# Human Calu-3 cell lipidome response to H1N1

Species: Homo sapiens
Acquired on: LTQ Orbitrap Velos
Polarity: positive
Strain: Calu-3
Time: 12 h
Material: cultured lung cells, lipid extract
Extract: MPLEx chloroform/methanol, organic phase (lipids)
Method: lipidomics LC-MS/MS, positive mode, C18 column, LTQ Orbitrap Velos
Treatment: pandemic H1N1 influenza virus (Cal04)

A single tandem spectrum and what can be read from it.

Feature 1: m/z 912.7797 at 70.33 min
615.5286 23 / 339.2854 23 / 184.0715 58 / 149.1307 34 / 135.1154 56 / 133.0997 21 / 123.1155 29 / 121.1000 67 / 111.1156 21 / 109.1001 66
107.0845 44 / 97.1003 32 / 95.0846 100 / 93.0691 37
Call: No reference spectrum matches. No confident formula. By mass alone: 121.1000 C9H13+, 109.1001 C8H13+, 95.0846 C7H11+.
